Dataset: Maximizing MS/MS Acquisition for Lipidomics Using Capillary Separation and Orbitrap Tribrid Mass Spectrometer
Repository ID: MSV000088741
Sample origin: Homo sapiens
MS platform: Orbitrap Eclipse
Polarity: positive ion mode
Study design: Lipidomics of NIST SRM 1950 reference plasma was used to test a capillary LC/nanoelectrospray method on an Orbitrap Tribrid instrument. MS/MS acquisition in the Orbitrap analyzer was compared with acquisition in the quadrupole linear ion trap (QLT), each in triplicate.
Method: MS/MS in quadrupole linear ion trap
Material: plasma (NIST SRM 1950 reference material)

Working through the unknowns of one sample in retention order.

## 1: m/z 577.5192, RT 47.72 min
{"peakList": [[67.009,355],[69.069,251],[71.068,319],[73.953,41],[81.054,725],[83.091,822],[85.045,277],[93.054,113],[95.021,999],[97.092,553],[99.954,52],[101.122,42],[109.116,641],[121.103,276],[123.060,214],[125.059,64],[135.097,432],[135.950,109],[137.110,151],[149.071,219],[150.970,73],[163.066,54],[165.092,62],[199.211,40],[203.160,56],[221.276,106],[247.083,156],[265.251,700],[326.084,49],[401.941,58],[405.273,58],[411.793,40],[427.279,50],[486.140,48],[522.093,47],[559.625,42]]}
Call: Best ion formula, uncertain: C37H69O4+.

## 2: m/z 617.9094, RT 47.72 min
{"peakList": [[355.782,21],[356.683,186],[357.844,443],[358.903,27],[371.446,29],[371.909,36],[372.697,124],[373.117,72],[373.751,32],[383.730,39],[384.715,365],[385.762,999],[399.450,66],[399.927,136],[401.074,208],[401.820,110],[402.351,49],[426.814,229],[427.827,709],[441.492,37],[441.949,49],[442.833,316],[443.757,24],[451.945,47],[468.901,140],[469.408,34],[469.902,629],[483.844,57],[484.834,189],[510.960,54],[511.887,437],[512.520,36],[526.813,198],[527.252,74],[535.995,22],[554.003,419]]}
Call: Reads as inorganic or metal-containing ion.

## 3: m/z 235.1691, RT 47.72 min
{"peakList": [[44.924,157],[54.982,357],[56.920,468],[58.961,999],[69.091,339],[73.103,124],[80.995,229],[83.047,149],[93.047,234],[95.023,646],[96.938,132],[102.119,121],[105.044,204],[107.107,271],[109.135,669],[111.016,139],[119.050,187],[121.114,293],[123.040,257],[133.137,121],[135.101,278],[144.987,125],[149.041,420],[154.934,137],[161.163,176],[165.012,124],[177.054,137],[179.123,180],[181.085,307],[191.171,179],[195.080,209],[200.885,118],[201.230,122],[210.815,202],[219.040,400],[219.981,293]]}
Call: Best ion formula, uncertain: C15H23O2+. Some main peaks are unassigned, so the spectrum may be mixed.

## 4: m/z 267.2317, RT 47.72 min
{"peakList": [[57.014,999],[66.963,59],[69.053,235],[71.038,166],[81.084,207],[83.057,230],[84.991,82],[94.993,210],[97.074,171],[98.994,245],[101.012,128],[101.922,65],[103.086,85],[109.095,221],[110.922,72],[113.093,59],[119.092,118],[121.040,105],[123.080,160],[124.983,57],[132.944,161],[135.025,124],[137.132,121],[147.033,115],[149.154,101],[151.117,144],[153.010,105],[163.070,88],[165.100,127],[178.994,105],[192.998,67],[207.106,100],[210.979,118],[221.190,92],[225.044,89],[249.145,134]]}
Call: Best ion formula, uncertain: C17H31O2+. Some main peaks are unassigned, so the spectrum may be mixed.

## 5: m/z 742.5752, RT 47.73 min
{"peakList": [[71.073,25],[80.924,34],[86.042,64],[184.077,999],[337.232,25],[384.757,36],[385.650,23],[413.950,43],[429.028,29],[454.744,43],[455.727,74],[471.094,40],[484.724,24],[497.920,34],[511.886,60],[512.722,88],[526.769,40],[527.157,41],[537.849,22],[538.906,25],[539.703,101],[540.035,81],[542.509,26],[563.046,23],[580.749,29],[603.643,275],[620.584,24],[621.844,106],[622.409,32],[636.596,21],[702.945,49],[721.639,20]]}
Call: Best ion formula, uncertain: C42H81NO7P+.

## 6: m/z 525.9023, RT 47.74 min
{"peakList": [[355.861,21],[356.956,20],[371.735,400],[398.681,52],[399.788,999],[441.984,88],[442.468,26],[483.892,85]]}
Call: Reads as inorganic or metal-containing ion.

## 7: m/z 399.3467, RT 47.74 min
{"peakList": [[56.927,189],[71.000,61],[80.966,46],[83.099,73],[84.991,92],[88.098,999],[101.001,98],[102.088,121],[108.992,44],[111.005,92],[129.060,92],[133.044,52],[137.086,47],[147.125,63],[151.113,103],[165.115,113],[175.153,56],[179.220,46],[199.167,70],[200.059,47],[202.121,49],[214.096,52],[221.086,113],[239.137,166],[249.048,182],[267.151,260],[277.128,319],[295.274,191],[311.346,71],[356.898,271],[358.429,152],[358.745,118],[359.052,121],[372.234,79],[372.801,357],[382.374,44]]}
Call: Best ion formula, uncertain: C24H47O4+. Some main peaks are unassigned, so the spectrum may be mixed.

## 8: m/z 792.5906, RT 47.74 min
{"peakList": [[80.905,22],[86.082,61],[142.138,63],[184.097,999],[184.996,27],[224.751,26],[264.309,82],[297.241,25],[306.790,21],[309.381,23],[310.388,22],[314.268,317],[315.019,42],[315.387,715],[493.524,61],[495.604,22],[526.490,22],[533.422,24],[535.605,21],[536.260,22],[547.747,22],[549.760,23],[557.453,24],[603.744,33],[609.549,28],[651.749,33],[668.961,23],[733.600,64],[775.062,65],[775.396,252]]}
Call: Likely the lipid PC 38:4 (C46H84NO8P, [M+H-H2O]+).
Fragment ions: 314.268 C18H36NO3+; 184.097 C9H14NO3+

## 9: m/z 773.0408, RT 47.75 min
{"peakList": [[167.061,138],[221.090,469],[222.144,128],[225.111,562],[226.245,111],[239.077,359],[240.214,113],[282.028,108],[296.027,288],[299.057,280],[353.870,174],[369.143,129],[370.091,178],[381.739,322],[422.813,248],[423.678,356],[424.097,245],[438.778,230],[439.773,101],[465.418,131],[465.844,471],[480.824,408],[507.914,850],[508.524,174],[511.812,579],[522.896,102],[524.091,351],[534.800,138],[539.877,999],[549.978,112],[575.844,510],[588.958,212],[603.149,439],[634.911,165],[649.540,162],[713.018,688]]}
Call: Neutral losses: C2H4O2 to 713.018.

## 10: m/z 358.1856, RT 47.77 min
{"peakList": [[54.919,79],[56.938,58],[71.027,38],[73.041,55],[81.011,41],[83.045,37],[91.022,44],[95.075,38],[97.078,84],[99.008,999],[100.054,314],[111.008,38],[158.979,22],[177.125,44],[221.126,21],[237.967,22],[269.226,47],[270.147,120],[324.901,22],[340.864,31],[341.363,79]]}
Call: Best ion formula, uncertain: C17H28NO7+.
Fragment ions: 99.008 C4H3O3+

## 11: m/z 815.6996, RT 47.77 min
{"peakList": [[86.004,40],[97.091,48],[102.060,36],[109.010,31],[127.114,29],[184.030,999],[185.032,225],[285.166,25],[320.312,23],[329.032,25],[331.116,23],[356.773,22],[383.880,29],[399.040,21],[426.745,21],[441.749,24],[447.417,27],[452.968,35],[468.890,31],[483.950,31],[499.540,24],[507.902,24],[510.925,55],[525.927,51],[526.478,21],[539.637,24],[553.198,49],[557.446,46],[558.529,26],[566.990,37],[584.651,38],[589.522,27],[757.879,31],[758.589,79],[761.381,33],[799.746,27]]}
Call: Tentatively the lipid SM 42:1;O2 (C47H95N2O6P, [M+H]+).

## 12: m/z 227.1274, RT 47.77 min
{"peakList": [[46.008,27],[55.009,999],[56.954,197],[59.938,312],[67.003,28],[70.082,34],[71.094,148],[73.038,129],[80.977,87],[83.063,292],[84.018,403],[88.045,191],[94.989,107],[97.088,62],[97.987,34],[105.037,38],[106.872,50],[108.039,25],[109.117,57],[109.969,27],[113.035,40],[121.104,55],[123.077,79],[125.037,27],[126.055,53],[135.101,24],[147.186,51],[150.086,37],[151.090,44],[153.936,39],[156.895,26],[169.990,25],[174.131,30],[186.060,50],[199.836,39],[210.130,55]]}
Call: Best ion formula, uncertain: C12H19O4+. This scan alone may not settle the call. Some main peaks are unassigned, so the spectrum may be mixed.

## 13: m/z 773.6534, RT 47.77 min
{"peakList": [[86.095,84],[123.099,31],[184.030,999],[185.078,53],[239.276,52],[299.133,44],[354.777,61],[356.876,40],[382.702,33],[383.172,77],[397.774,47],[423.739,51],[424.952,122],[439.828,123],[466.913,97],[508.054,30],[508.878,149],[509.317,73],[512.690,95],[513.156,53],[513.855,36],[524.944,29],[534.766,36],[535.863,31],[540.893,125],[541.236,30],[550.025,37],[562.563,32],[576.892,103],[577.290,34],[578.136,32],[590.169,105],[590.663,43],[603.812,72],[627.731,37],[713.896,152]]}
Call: Best ion formula, uncertain: C44H90N2O6P+.

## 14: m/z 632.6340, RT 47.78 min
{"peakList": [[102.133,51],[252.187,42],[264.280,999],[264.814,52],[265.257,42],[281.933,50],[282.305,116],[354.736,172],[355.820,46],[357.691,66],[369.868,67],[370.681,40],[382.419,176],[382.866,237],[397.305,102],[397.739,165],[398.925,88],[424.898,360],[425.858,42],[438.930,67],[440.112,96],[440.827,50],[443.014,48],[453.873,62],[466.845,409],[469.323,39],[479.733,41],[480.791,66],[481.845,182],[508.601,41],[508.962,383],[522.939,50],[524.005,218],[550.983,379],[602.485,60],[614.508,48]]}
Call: Best ion formula, uncertain: C42H82NO2+. Some main peaks are unassigned, so the spectrum may be mixed.

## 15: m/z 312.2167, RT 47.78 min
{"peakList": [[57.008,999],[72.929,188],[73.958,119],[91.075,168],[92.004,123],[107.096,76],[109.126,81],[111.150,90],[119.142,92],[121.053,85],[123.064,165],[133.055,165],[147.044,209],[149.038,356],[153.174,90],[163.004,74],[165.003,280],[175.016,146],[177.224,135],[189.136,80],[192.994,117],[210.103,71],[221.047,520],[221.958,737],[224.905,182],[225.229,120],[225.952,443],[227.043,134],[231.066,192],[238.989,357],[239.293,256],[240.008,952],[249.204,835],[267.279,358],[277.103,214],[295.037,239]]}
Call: Best ion formula, uncertain: C17H30NO4+. Some main peaks are unassigned, so the spectrum may be mixed.
